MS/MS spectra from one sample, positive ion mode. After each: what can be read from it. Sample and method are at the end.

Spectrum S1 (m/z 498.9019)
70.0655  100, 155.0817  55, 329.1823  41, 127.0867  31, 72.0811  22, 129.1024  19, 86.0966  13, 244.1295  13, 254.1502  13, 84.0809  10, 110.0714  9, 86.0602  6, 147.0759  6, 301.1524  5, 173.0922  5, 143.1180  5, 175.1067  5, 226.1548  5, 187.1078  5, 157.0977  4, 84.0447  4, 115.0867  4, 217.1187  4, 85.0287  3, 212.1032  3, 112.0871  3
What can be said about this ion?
Reads as salt cluster ion (C7H3O10F6Na6+). A better scan would help confirm this. RT = 0.6 min

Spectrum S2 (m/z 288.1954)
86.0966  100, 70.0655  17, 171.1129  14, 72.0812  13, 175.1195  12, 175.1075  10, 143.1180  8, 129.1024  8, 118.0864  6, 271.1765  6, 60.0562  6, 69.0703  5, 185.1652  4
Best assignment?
Formula candidates: C18H26NO2+, score 0.25. Small ions: 118.0864 C5H12NO2+, 86.0966 C5H12N+, 72.0812 C4H10N+, 70.0655 C4H8N+, 69.0703 C5H9+. Possible markers: 86.0966 (leucine or isoleucine immonium), 70.0655 (proline immonium). RT = 0.7 min

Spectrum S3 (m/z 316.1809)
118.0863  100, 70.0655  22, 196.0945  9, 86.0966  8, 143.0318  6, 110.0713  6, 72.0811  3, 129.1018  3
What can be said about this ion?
Small ions: 110.0713 C5H8N3+, 86.0966 C5H12N+, 70.0655 C4H8N+. Possible markers: 70.0655 (proline immonium). RT = 0.7 min

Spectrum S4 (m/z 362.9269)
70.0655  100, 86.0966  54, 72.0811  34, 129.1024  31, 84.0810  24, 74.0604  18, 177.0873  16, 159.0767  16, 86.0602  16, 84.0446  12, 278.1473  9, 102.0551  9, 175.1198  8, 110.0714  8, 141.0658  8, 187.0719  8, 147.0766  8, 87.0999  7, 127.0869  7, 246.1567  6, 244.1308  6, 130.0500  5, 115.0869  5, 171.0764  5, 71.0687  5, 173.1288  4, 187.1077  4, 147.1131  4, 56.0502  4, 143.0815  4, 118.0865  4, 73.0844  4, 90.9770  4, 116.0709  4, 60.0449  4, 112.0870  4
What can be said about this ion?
Reads as salt cluster ion (C5H5O10Na6+). A better scan would help confirm this. RT = 0.6 min

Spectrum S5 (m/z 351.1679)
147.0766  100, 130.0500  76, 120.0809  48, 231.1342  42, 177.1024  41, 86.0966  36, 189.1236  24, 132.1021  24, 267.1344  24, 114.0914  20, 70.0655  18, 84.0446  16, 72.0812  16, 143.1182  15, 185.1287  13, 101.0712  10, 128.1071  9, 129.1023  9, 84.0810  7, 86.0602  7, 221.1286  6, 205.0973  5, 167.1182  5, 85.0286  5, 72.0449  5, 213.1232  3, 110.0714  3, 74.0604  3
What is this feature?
Likely Gly-Phe-Gln, NCC(=O)NC(Cc1ccccc1)C(=O)NC(CCC(N)=O)C(=O)O or a close isomer (C16H22N4O5, [M+H]+). Likely class: Carboxylic acids and derivatives. RT = 1.1 min.
Peaks:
- 70.0655 C4H8N+
- 72.0449 C3H6NO+
- 72.0812 C4H10N+
- 84.0446 C4H6NO+
- 84.0810 C5H10N+
- 85.0286 C4H5O2+
- 86.0602 C4H8NO+
- 86.0966 C5H12N+
- 101.0712 C4H9N2O+
- 114.0914 C6H12NO+
- 120.0809 C8H10N+
- 128.1071 C7H14NO+
- 129.1023 C6H13N2O+
- 130.0500 C5H8NO3+
- 132.1021 C6H14NO2+
- 143.1182 C7H15N2O+
- 147.0766 C5H11N2O3+
- 167.1182 C9H15N2O+
- 177.1024 C10H13N2O+
- 185.1287 C9H17N2O2+
- 189.1236 C8H17N2O3+
- 205.0973 C11H13N2O2+
- 221.1286 C12H17N2O2+
- 231.1342 C10H19N2O4+
- 267.1344 C13H19N2O4+
Possible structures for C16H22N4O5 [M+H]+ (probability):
- Gly-Phe-Gln, NCC(=O)NC(Cc1ccccc1)C(=O)NC(CCC(N)=O)C(=O)O 0.73
- other 0.27

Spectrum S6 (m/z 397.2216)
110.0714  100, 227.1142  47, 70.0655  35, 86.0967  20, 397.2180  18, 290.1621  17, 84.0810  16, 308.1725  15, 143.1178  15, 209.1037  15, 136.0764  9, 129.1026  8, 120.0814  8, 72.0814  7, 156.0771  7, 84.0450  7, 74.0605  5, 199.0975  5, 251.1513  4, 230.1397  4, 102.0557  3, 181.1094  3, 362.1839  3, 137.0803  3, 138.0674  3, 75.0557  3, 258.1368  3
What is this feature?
Likely formula C17H28N6O5 ([M+H]+, ion C17H29N6O5+). Likely class: Polypeptides. RT = 1.0 min.
Peaks:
- 70.0655 C4H8N+
- 72.0814 C4H10N+
- 74.0605 C3H8NO+
- 84.0450 C4H6NO+
- 84.0810 C5H10N+
- 86.0967 C5H12N+
- 110.0714 C5H8N3+
- 120.0814 C8H10N+
- 129.1026 C6H13N2O+
- 136.0764 C8H10NO+
- 143.1178 C7H15N2O+
- 156.0771 C6H10N3O2+
- 209.1037 C9H13N4O2+
- 227.1142 C9H15N4O3+
- 290.1621 C14H20N5O2+
- 308.1725 C14H22N5O3+
- 397.2180 C17H29N6O5+ precursor

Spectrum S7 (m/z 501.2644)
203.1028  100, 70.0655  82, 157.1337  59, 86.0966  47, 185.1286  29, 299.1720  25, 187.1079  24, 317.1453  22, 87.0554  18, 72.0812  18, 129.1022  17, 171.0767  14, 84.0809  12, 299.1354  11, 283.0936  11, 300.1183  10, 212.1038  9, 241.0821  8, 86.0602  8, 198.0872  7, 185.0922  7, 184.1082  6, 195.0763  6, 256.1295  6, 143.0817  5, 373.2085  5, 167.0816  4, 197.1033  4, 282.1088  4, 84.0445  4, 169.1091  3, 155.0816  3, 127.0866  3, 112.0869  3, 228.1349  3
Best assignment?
Small ions: 171.0767 C7H11N2O3+, 157.1337 C8H17N2O+, 143.0817 C6H11N2O2+, 129.1022 C6H13N2O+, 87.0554 C3H7N2O+, 86.0966 C5H12N+, 86.0602 C4H8NO+, 84.0809 C5H10N+, 72.0812 C4H10N+, 70.0655 C4H8N+. Possible markers: 86.0966 (leucine or isoleucine immonium), 70.0655 (proline immonium). RT = 1.1 min

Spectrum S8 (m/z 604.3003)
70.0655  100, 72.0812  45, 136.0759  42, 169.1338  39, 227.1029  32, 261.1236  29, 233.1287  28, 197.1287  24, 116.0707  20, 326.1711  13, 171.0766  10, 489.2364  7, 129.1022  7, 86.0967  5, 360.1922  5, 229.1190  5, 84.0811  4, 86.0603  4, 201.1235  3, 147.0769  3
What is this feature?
Likely beta-casochemotide-1, CC(C)C(NC(=O)C1CCCN1C(=O)C(N)Cc1ccc(O)cc1)C(=O)NC(CCC(=O)O)C(=O)N1CCCC1C(=O)O or a close isomer (C29H41N5O9, [M+H]+). Likely class: Polypeptides. RT = 0.7 min.
Peaks:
- 70.0655 C4H8N+
- 72.0812 C4H10N+
- 84.0811 C5H10N+
- 86.0967 C5H12N+
- 116.0707 C5H10NO2+
- 129.1022 C6H13N2O+
- 136.0759 C8H10NO+
- 169.1338 C9H17N2O+
- 171.0766 C7H11N2O3+
- 197.1287 C10H17N2O2+
- 227.1029 C10H15N2O4+
- 229.1190 C10H17N2O4+
- 233.1287 C13H17N2O2+
- 261.1236 C14H17N2O3+
- 326.1711 C15H24N3O5+
- 360.1922 C19H26N3O4+
Possible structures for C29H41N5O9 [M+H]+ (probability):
- beta-casochemotide-1, CC(C)C(NC(=O)C1CCCN1C(=O)C(N)Cc1ccc(O)cc1)C(=O)NC(CCC(=O)O)C(=O)N1CCCC1C(=O)O 0.76
- other 0.24

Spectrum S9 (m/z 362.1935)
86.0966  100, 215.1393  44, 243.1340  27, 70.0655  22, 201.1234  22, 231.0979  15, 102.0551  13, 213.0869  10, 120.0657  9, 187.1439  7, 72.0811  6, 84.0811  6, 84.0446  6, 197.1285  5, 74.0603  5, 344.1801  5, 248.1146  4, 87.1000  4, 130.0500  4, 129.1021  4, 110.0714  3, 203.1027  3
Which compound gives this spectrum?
Tentatively Ile-Glu-Thr, CCC(C)C(N)C(=O)NC(CCC(=O)O)C(=O)NC(C(=O)O)C(C)O or a related isomer (C15H27N3O7, [M+H]+). Likely class: Polypeptides. RT = 1.0 min.
Peaks:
- 70.0655 C4H8N+
- 72.0811 C4H10N+
- 74.0603 C3H8NO+
- 84.0446 C4H6NO+
- 84.0811 C5H10N+
- 86.0966 C5H12N+
- 102.0551 C4H8NO2+
- 120.0657 C4H10NO3+
- 187.1439 C9H19N2O2+
- 197.1285 C10H17N2O2+
- 201.1234 C9H17N2O3+
- 213.0869 C9H13N2O4+
- 215.1393 C10H19N2O3+
- 231.0979 C9H15N2O5+
- 243.1340 C11H19N2O4+
Possible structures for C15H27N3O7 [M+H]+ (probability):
- Ile-Glu-Thr, CCC(C)C(N)C(=O)NC(CCC(=O)O)C(=O)NC(C(=O)O)C(C)O 0.42
- Leu-Glu-Thr, CC(C)CC(N)C(=O)NC(CCC(=O)O)C(=O)NC(C(=O)O)C(C)O 0.07
- other 0.51

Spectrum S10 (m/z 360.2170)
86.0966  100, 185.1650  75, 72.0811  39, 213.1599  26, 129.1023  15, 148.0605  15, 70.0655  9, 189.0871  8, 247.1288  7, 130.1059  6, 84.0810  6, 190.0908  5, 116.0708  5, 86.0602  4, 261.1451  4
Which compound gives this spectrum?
Small ions: 148.0605 C5H10NO4+, 129.1023 C6H13N2O+, 116.0708 C5H10NO2+, 86.0966 C5H12N+, 84.0810 C5H10N+, 72.0811 C4H10N+, 70.0655 C4H8N+. Possible markers: 86.0966 (leucine or isoleucine immonium). RT = 1.1 min

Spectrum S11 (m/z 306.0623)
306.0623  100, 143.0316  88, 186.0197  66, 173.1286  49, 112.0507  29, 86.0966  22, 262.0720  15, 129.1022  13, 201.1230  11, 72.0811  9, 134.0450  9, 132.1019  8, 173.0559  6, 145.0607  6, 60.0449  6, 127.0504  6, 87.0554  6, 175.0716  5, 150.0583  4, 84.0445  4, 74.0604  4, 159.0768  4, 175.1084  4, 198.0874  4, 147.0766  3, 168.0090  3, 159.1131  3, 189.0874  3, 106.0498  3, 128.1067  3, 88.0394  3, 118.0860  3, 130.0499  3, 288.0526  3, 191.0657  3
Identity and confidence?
Ion formula probably C9H17NNaO7S+. RT = 0.7 min.
Peaks:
- 60.0449 C2H6NO+
- 72.0811 C4H10N+
- 74.0604 C3H8NO+
- 84.0445 C4H6NO+
- 86.0966 C5H12N+
- 132.1019 C6H14NO2+
- 134.0450 C4H8NO4+
- 143.0316 C4H8NaO4+
- 150.0583 C5H12NO2S+
- 186.0197 C5H9NNaO3S+
- 262.0720 C8H17NNaO5S+
- 306.0623 C9H17NNaO7S+ precursor

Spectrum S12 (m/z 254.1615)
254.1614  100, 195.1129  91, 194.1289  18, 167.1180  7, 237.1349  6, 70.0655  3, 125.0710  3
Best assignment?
Tentatively Verpacamide A, NC(N)=NCCCC1NC(=O)C2CCCN2C1=O or a related isomer (C11H19N5O2, [M+H]+). Likely class: Carboxylic acids and derivatives. RT = 0.6 min.
Peaks:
- 167.1180 C9H15N2O+
- 194.1289 C10H16N3O+
- 195.1129 C10H15N2O2+
- 237.1349 C11H17N4O2+
- 254.1614 C11H20N5O2+ precursor
Possible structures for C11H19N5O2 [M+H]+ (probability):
- Verpacamide A, NC(N)=NCCCC1NC(=O)C2CCCN2C1=O 0.60
- other 0.40

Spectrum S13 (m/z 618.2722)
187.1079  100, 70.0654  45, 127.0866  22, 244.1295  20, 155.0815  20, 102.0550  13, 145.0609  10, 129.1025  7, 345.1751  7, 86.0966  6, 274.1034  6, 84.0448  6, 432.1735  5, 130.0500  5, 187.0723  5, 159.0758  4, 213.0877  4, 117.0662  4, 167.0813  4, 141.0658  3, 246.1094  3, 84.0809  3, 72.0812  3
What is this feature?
Ion formula probably C24H40N7O12+. RT = 1.0 min.
Peaks:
- 70.0654 C4H8N+
- 84.0448 C4H6NO+
- 86.0966 C5H12N+
- 102.0550 C4H8NO2+
- 127.0866 C6H11N2O+
- 129.1025 C6H13N2O+
- 130.0500 C5H8NO3+
- 145.0609 C5H9N2O3+
- 155.0815 C7H11N2O2+
- 159.0758 C6H11N2O3+
- 187.1079 C8H15N2O3+
- 244.1295 C10H18N3O4+
- 274.1034 C10H16N3O6+
- 345.1751 C13H29O10+
- 432.1735 C16H26N5O9+

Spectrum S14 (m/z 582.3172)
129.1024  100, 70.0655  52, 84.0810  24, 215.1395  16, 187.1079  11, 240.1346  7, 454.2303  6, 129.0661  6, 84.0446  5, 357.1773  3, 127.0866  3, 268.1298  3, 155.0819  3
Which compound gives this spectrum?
Small ions: 129.1024 C6H13N2O+, 129.0661 C5H9N2O2+, 84.0810 C5H10N+, 70.0655 C4H8N+. Possible markers: 84.0810 (lysine or pipecolate immonium), 70.0655 (proline immonium). RT = 1.1 min

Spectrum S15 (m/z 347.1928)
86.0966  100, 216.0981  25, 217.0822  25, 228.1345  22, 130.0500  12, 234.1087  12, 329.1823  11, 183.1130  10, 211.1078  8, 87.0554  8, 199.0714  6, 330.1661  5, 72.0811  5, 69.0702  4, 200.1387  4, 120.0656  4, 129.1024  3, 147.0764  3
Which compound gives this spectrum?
Tentatively Ile-Asn-Thr, CCC(C)C(N)C(=O)NC(CC(N)=O)C(=O)NC(C(=O)O)C(C)O or a related isomer (C14H26N4O6, [M+H]+). Likely class: Polypeptides. RT = 0.9 min.
Peaks:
- 69.0702 C5H9+
- 72.0811 C4H10N+
- 86.0966 C5H12N+
- 87.0554 C3H7N2O+
- 130.0500 C5H8NO3+
- 183.1130 C9H15N2O2+
- 199.0714 C8H11N2O4+
- 211.1078 C10H15N2O3+
- 216.0981 C8H14N3O4+
- 217.0822 C8H13N2O5+
- 228.1345 C10H18N3O3+
- 234.1087 C8H16N3O5+
- 329.1823 C14H25N4O5+
- 330.1661 C14H24N3O6+
Possible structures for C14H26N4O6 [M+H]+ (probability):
- Ile-Asn-Thr, CCC(C)C(N)C(=O)NC(CC(N)=O)C(=O)NC(C(=O)O)C(C)O 0.42
- Leu-Asn-Thr, CC(C)CC(N)C(=O)NC(CC(N)=O)C(=O)NC(C(=O)O)C(C)O 0.07
- other 0.51

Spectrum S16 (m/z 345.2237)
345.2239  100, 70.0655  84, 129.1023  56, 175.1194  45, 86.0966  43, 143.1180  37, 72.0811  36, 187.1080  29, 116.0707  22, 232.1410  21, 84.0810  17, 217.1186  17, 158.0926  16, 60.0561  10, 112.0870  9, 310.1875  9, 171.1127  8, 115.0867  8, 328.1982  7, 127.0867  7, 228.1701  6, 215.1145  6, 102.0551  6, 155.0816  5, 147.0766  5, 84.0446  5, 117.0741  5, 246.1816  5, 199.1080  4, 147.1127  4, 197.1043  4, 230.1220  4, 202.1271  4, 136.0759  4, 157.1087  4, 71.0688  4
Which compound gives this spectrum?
Tentatively Gly-Ile-Arg, CCC(C)C(NC(=O)CN)C(=O)NC(CCCN=C(N)N)C(=O)O or a related isomer (C14H28N6O4, [M+H]+). Likely class: Polypeptides. RT = 0.7 min.
Peaks:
- 70.0655 C4H8N+
- 72.0811 C4H10N+
- 84.0446 C4H6NO+
- 84.0810 C5H10N+
- 86.0966 C5H12N+
- 102.0551 C4H8NO2+
- 112.0870 C5H10N3+
- 115.0867 C5H11N2O+
- 116.0707 C5H10NO2+
- 127.0867 C6H11N2O+
- 129.1023 C6H13N2O+
- 136.0759 C8H10NO+
- 143.1180 C7H15N2O+
- 147.0766 C5H11N2O3+
- 147.1127 C6H15N2O2+
- 155.0816 C7H11N2O2+
- 157.1087 C6H13N4O+
- 158.0926 C6H12N3O2+
- 171.1127 C8H15N2O2+
- 175.1194 C6H15N4O2+
- 187.1080 C8H15N2O3+
- 197.1043 C8H13N4O2+
- 199.1080 C9H15N2O3+
- 215.1145 C8H15N4O3+
- 217.1186 C9H17N2O4+
- 228.1701 C11H22N3O2+
- 232.1410 C8H18N5O3+
- 246.1816 C11H24N3O3+
- 310.1875 C14H24N5O3+
- 328.1982 C14H26N5O4+
- 345.2239 C14H29N6O4+ precursor

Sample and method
Mass spectrometer: Q Exactive
Preparation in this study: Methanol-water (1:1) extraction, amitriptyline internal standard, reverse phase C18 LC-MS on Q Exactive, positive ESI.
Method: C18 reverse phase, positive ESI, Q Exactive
Treatment: IQ
Medium: diluted BHI
Time: 0 h
Run type: medium control
Extract: methanol-water (1:1)
Setting: anaerobic
Dataset: Bacteroides thetaiotaomicron
Keywords: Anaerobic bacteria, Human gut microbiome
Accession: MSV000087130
